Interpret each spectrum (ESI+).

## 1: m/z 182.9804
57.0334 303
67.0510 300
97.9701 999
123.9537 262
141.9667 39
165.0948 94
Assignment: Likely inorganic or metal-containing ion. This scan alone may not settle the call. (p = 0.75). RT = 2.2 min

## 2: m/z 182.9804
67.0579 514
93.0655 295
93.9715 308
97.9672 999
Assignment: Likely inorganic or metal-containing ion. This scan alone may not settle the call. (p = 0.78). RT = 3.2 min

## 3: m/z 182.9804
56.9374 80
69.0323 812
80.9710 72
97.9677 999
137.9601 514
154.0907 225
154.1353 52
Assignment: Likely inorganic or metal-containing ion. This scan alone may not settle the call. (p = 0.78). RT = 7.2 min

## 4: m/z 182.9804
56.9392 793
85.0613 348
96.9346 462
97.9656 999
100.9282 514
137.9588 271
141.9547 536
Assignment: Likely inorganic or metal-containing ion. (p = 0.80). RT = 8.3 min

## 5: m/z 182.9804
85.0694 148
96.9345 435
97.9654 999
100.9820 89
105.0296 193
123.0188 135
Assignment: Likely inorganic or metal-containing ion. This scan alone may not settle the call. (p = 0.76). RT = 9.8 min

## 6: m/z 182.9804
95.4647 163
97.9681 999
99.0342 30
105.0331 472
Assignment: Likely inorganic or metal-containing ion. This scan alone may not settle the call. (p = 0.78). RT = 9.9 min

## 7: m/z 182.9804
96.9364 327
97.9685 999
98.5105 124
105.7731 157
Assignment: Likely inorganic or metal-containing ion. This scan alone may not settle the call. (p = 0.78). RT = 10.2 min

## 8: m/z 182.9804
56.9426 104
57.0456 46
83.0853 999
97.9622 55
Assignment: Likely inorganic or metal-containing ion. This scan alone may not settle the call. (p = 0.77). RT = 10.4 min

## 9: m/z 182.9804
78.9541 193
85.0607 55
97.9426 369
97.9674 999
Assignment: Likely inorganic or metal-containing ion. (p = 0.80). RT = 11.4 min

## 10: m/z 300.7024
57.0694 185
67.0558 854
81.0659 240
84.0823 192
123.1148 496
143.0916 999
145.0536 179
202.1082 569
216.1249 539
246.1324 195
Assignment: By mass alone: 84.0823 C5H10N+, 67.0558 C5H7+, 57.0694 C4H9+. Often a marker: 84.0823 (lysine or pipecolate immonium); isomers are possible. RT = 11.7 min

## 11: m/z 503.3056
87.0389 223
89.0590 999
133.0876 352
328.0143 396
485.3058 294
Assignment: [M+H]+ of C22H46O12; best candidate, uncertain: undecaethylene glycol, OCCOCCOCCOCCOCCOCCOCCOCCOCCOCCOCCO. Likely class: Organooxygen compounds. (p = 0.65). RT = 12.1 min.
Structure candidates for C22H46O12 [M+H]+, most likely first: 65% undecaethylene glycol, OCCOCCOCCOCCOCCOCCOCCOCCOCCOCCOCCO | 35% not listed
Fragment ions: 89.0590 C4H9O2+ | 133.0876 C6H13O3+

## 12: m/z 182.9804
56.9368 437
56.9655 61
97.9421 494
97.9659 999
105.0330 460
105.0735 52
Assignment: Likely inorganic or metal-containing ion. This scan alone may not settle the call. (p = 0.75). RT = 12.5 min

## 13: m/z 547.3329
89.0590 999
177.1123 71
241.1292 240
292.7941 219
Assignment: [M+H]+ of C24H50O13; best candidate, uncertain: dodecaethylene glycol, OCCOCCOCCOCCOCCOCCOCCOCCOCCOCCOCCOCCO. Likely class: Organooxygen compounds. (p = 0.65). RT = 12.7 min.
Structure candidates for C24H50O13 [M+H]+, most likely first: 65% dodecaethylene glycol, OCCOCCOCCOCCOCCOCCOCCOCCOCCOCCOCCOCCO | 35% not listed
Fragment ions: 89.0590 C4H9O2+ | 177.1123 C8H17O4+ | 241.1292 C9H21O7+

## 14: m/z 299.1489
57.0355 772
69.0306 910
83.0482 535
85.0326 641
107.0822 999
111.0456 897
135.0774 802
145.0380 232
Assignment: The ion is C15H23O6+. This scan alone may not settle the call. Much of the strong signal is not assigned to this ion. RT = 13.1 min

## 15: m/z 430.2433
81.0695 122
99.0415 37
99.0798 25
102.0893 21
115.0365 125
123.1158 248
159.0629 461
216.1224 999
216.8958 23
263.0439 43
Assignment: [M+H]+ of C21H35NO8; best candidate, uncertain: COC(=O)CCC(=O)OCCN1C(C)(C)CC(OC(=O)CCC(=O)OC)CC1(C)C. This scan alone may not settle the call. (p = 0.70). RT = 13.3 min.
Structure candidates for C21H35NO8 [M+H]+, most likely first: 70% COC(=O)CCC(=O)OCCN1C(C)(C)CC(OC(=O)CCC(=O)OC)CC1(C)C | 30% not listed
Fragment ions: 81.0695 C6H9+ | 123.1158 C9H15+ | 216.1224 C10H18NO4+

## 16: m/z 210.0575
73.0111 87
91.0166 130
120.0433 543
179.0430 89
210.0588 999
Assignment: [M+H]+ of C10H11NO2S; best candidate, uncertain: Aerugine, OCC1CSC(c2ccccc2O)=N1. (p = 0.65). RT = 14.1 min.
Structure candidates for C10H11NO2S [M+H]+, most likely first: 65% Aerugine, OCC1CSC(c2ccccc2O)=N1 | 35% not listed
Fragment ions: 73.0111 C3H5S+ | 120.0433 C7H6NO+ | 210.0588 precursor

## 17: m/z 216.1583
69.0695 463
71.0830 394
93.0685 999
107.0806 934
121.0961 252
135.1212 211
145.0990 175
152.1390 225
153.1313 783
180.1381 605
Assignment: Tentative composition C11H22NO3+. Much of the strong signal is not assigned to this ion. RT = 15.3 min

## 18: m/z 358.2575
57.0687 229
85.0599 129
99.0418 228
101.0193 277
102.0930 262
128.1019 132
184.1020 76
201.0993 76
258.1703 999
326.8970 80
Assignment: Likely formula C19H35NO5 ([M+H]+, ion C19H36NO5+). This scan alone may not settle the call. (p = 0.73). RT = 15.3 min.
Structure candidates for C19H35NO5 [M+H]+, most likely first: 33% CCC(CC)(C(=O)OC)C(=O)OCCN1C(C)(C)CC(O)CC1(C)C | 67% not listed
Fragment ions: 57.0687 C4H9+ | 102.0930 C5H12NO+ | 258.1703 C13H24NO4+

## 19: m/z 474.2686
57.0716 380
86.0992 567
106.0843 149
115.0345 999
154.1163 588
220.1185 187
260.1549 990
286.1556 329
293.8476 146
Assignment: By mass alone: 106.0843 C4H12NO2+, 57.0716 C4H9+. RT = 15.7 min

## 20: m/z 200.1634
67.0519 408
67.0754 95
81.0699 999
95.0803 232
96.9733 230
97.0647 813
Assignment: Tentative composition C11H22NO2+. (p = 0.82). RT = 16.4 min.
Fragment ions: 81.0699 C6H9+ | 97.0647 C6H9O+

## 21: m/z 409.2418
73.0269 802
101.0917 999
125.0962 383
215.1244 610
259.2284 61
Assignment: The ion is C19H37O9+. This scan alone may not settle the call. Much of the strong signal is not assigned to this ion. RT = 17.5 min

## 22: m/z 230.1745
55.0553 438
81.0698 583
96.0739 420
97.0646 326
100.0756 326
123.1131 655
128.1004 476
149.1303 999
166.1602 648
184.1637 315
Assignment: Tentative composition C12H24NO3+. Much of the strong signal is not assigned to this ion. RT = 17.9 min

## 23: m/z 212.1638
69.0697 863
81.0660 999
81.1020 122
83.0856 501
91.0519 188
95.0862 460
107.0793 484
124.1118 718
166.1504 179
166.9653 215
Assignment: Tentative composition C12H22NO2+. (p = 0.70). RT = 18.0 min.
Fragment ions: 69.0697 C5H9+ | 83.0856 C6H11+ | 95.0862 C7H11+ | 124.1118 C8H14N+

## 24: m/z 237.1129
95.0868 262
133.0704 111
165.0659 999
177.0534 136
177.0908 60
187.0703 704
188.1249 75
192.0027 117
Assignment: Tentative composition C13H17O4+. This scan alone may not settle the call. Much of the strong signal is not assigned to this ion. RT = 18.5 min

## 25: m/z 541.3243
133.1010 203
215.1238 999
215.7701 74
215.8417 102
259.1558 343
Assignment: The ion is C25H49O12+. This scan alone may not settle the call. Much of the strong signal is not assigned to this ion. RT = 18.5 min

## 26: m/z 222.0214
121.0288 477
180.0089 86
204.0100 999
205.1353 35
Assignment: Likely formula C10H7NO3S ([M+H]+, ion C10H8NO3S+). This scan alone may not settle the call. (p = 0.78). RT = 18.8 min.
Structure candidates for C10H7NO3S [M+H]+, most likely first: 16% Aeruginoic acid, O=C(O)c1csc(-c2ccccc2O)n1 | 84% not listed
Fragment ions: 121.0288 C7H5O2+ | 180.0089 C8H6NO2S+ | 204.0100 C10H6NO2S+

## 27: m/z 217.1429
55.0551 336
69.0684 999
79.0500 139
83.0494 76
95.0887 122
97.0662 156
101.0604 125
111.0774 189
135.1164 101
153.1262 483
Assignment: Tentatively Undecanedioic acid, O=C(O)CCCCCCCCCC(=O)O or a related isomer (C11H20O4, [M+H]+). (p = 0.67). RT = 18.8 min.
Structure candidates for C11H20O4 [M+H]+, most likely first: 44% Undecanedioic acid, O=C(O)CCCCCCCCCC(=O)O | 56% not listed
Fragment ions: 55.0551 C4H7+ | 69.0684 C5H9+ | 83.0494 C5H7O+ | 97.0662 C6H9O+ | 101.0604 C5H9O2+ | 135.1164 C10H15+ | 153.1262 C10H17O+

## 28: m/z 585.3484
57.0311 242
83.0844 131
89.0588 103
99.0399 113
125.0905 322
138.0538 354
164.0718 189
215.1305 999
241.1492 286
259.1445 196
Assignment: The ion is C27H53O13+. This scan alone may not settle the call. Much of the strong signal is not assigned to this ion. RT = 18.8 min

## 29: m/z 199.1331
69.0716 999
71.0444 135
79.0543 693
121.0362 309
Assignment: Likely formula C11H18O3 ([M+H]+, ion C11H19O3+). (p = 0.73). RT = 18.9 min.
Fragment ions: 69.0716 C5H9+ | 79.0543 C6H7+

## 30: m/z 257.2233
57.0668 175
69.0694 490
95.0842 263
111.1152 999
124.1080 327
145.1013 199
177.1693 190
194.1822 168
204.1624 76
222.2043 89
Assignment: By mass alone: 111.1152 C8H15+, 69.0694 C5H9+. RT = 19.3 min

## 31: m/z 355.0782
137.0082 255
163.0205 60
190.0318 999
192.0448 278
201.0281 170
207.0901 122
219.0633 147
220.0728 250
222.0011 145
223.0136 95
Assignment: Tentative formulas, best first: C15H19N2O4S2+, score 0.30. RT = 19.4 min

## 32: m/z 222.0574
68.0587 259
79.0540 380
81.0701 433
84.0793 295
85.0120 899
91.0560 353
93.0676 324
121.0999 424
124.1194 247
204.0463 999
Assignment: Likely formula C11H11NO2S ([M+H]+, ion C11H12NO2S+). This scan alone may not settle the call. (p = 0.77). RT = 19.5 min.
Fragment ions: 79.0540 C6H7+ | 81.0701 C6H9+ | 85.0120 C4H5S+ | 204.0463 C11H10NOS+

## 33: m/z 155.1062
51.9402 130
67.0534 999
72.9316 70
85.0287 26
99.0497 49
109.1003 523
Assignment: Likely formula C9H14O2 ([M+H]+, ion C9H15O2+). (p = 0.87). RT = 19.6 min.
Fragment ions: 67.0534 C5H7+ | 109.1003 C8H13+

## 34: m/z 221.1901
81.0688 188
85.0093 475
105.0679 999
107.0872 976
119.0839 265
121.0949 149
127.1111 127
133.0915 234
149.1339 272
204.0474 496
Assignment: The ion is C15H25O+. This scan alone may not settle the call. (p = 0.95). RT = 19.6 min.
Fragment ions: 81.0688 C6H9+ | 105.0679 C8H9+ | 107.0872 C8H11+ | 119.0839 C9H11+ | 127.1111 C8H15O+ | 149.1339 C11H17+

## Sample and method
Organism: Streptomyces sp.
Instrument: 6530A Q-TOF LC/MS
Latitude and longitude as deposited: 18.06 N, 89.48 W
Strain: KL109B
Data set: Mexican Actinobacterial Isolates
Tags: Streptomyces, Nocardia, Natural products
Repository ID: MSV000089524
